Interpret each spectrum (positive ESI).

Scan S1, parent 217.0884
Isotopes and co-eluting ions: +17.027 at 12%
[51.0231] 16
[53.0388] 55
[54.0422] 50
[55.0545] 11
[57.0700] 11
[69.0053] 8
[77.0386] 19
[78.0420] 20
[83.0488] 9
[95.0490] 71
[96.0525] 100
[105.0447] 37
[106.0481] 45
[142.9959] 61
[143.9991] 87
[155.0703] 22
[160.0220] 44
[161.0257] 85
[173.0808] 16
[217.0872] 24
Probably not a sample metabolite as such: magnesium adduct ion, MgC4H16N3O4Na+. RT 692 s. CE 57.

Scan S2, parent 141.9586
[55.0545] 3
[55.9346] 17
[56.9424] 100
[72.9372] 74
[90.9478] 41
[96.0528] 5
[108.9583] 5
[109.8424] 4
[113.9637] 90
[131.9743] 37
Reads as inorganic or metal-containing ion. RT 688 s. CE 57.

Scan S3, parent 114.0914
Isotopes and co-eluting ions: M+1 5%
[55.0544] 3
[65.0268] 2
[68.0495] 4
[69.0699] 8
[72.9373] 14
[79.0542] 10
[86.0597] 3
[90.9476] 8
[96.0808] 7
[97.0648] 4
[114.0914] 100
Losses from the precursor: H2O to 96.0808, H2O + NH3 to 79.0542, CH3NO to 69.0699, C2H6O to 68.0495. Composition C6H12NO+; not identified further. RT 690 s. CE 57.
Candidates, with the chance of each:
Caprolactam, OC1=NCCCCC1 as [M+H]+ (34%)
Leucine, CC(C)CC(N)C(=O)O as [M+H-H2O]+ (5%)
Aminocaproic acid, NCCCCCC(=O)O as [M+H-H2O]+ (4%)
not listed (57%)

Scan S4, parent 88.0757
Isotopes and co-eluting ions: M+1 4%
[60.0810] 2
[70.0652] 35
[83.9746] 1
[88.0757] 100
Losses from the precursor: H2O to 70.0652. C4H10NO+; most likely C4H9NO as [M+H]+. No structure assigned. RT 690 s. CE 57.
Candidates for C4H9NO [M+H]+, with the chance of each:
2-(1-Aziridinyl)ethanol, OCCN1CC1 (14%)
not listed (86%)

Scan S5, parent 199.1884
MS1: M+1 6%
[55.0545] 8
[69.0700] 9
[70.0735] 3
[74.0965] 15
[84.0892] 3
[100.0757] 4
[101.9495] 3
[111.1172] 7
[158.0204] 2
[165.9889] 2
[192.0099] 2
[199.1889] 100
[M+H]+ of C12H23NO, probably Azacyclotridecan-2-one, O=C1CCCCCCCCCCCN1. What was isolated is the M+1 isotope of that ion. RT 690 s. CE 57.

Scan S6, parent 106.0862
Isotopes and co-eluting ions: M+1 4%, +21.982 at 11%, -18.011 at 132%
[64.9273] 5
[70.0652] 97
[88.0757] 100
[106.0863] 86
Losses from the precursor: H2O to 88.0757, 2 H2O to 70.0652. [M+H]+ of C4H11NO2, probably Diethanolamine, OCCNCCO. Class: Organonitrogen compounds. RT 692 s. CE 57.
Candidates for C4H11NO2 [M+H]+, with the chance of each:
Diethanolamine, OCCNCCO (87%)
not listed (13%)

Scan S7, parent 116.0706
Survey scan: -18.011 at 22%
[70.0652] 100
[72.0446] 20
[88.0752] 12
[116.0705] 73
Losses from the precursor: CO to 88.0752, CH2O2 to 70.0652. C5H10NO2+; most likely C5H9NO2 as [M+H]+. No structure assigned. RT 691 s. CE 57.

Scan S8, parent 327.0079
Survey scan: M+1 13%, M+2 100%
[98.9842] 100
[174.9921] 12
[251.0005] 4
Tentative composition C9H19Cl3O4P+. RT 689 s. CE 57.
Candidates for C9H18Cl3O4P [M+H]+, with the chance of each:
Tris(1-chloro-2-propyl)phosphate, CC(CCl)OP(=O)(OC(C)CCl)OC(C)CCl (30%)
Tris(2-chloropropyl) phosphate, CC(Cl)COP(=O)(OCC(C)Cl)OCC(C)Cl (4%)
not listed (66%)

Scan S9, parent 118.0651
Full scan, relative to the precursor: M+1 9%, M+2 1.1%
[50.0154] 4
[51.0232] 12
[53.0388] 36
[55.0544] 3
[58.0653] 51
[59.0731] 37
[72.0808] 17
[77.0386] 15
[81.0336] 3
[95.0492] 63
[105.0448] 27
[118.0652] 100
Composition C8H8N+; not identified further. RT 690 s. CE 57.

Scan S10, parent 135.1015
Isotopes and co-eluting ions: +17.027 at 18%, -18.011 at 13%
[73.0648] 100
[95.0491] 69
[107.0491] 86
C6H15O3+; most likely C6H14O3 as [M+H]+. No structure assigned. RT 688 s. CE 57.

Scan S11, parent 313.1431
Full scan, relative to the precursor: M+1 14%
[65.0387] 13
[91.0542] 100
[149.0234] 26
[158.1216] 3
[M+H]+ of C19H20O4; probably Benzyl butyl phthalate, CCCCOC(=O)c1ccccc1C(=O)OCc1ccccc1 or a near isomer. RT 692 s. CE 57.
Candidates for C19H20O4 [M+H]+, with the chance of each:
Benzyl butyl phthalate, CCCCOC(=O)c1ccccc1C(=O)OCc1ccccc1 (85%)
not listed (15%)

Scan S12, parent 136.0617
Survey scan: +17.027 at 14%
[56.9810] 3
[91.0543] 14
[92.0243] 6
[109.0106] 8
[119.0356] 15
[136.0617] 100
Losses from the precursor: NH3 to 119.0356. Composition C5H6N5+; not identified further. RT 693 s. CE 57.

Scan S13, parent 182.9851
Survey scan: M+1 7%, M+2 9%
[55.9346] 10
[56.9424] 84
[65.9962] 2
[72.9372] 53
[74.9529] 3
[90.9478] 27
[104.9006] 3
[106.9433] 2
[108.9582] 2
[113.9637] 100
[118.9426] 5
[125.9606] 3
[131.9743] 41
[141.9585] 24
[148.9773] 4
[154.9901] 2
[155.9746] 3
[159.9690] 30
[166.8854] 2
Reads as inorganic or metal-containing ion. RT 689 s. CE 57.

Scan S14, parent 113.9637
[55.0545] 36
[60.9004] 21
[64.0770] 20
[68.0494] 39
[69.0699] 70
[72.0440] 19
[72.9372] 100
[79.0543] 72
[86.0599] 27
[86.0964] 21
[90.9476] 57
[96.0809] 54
Probably not a sample metabolite as such: iron adduct ion, FeC2H4NO+. The spectrum may be mixed. RT 691 s. CE 57.

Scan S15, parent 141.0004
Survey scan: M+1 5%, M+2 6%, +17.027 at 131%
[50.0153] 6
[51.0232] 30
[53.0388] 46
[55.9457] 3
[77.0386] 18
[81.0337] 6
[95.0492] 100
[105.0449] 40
Composition C6H5O2S+; not identified further. Possibly formed in the source. Some main peaks are unassigned, so the spectrum may be mixed. RT 691 s. CE 57.

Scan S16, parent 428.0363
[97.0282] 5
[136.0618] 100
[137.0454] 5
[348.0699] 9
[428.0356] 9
Tentatively Adenosine 5'-diphosphate, Nc1ncnc2c1ncn2C1OC(COP(=O)(O)OP(=O)(O)O)C(O)C1O (C10H15N5O10P2, [M+H]+). RT 688 s. CE 57.
Candidates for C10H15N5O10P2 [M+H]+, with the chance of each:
Adenosine 5'-diphosphate, Nc1ncnc2c1ncn2C1OC(COP(=O)(O)OP(=O)(O)O)C(O)C1O (69%)
Adenosine 3',5'-diphosphate, Nc1ncnc2c1ncn2C1OC(COP(=O)(O)O)C(OP(=O)(O)O)C1O (5%)
not listed (26%)

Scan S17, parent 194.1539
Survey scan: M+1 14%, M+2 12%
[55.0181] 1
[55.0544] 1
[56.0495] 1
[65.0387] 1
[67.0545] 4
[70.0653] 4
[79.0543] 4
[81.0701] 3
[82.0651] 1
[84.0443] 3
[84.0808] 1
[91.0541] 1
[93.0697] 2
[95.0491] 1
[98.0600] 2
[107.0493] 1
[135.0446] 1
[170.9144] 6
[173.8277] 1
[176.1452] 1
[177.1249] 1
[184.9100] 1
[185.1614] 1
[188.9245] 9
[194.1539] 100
Composition C12H20NO+; not identified further. RT 691 s. CE 57.

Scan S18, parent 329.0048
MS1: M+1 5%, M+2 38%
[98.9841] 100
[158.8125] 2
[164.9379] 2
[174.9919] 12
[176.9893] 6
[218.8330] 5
Tentative composition C9H19Cl3O4P+. What was isolated is the M+2 isotope of that ion. RT 689 s. CE 57.

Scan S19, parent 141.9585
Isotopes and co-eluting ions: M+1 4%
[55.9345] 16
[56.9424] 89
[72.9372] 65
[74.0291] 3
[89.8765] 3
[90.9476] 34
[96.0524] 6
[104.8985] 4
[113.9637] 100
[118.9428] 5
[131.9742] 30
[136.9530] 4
Reads as inorganic or metal-containing ion. RT 692 s. CE 57.

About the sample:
Species: Homo sapiens; Rickettsia parkeri
Instrument: Thermo Q Exactive HF hybrid Orbitrap
Strain: A549
Material: A549 cells
Treatment: Rickettsia parkeri infection
Time: 4 days
Sample metadata: genotype: Rickettsia parkeri & human
Project: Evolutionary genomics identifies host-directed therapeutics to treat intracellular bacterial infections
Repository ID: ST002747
